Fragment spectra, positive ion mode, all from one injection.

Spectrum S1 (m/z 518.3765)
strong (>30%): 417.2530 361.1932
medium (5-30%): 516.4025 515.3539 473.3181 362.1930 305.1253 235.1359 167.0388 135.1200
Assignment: Precursor loses C2H7N to 473.3181. Formula: undetermined. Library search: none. tR 13.0 min.

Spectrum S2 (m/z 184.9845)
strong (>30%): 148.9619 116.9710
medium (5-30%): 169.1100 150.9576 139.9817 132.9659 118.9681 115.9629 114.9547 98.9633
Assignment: Likely inorganic or metal-containing ion. (p = 0.80). tR 14.4 min.

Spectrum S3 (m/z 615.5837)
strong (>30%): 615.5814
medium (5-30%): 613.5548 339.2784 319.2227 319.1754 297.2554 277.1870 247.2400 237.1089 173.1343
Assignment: Composition C38H76N2NaO2+; not identified further. This ion alone may not settle the call. tR 19.4 min.

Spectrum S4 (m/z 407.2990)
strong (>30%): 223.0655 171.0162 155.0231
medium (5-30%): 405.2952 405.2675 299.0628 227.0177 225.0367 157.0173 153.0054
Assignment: Likely siloxane background ion. A better scan would help confirm this. (p = 0.93). tR 11.1 min.

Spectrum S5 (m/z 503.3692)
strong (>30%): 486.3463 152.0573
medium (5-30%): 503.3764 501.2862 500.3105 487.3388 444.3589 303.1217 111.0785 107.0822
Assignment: Precursor loses NH3 to 486.3463. Formula: undetermined. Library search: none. tR 10.4 min.

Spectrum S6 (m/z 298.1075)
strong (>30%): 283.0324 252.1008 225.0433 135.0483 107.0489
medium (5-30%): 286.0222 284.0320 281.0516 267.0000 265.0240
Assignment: Best ion formula, uncertain: C17H16NO4+. Some main peaks are unassigned, so the spectrum may be mixed. tR 10.7 min.

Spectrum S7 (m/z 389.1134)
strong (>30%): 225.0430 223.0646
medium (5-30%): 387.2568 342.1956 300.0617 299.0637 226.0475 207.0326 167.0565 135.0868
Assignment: Best ion formula, uncertain: C22H17N2O5+. (p = 0.66). tR 19.4 min.

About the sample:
Study organism: Colostethus panamansis
MS platform: maXis
Extract: ethyl acetate
Medium: R2A broth
Setting: ventral skin
Project: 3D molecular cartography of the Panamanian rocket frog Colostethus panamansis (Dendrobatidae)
Tags: Colostethus panamansis, 3D molecular cartography, skin-associated bacteria
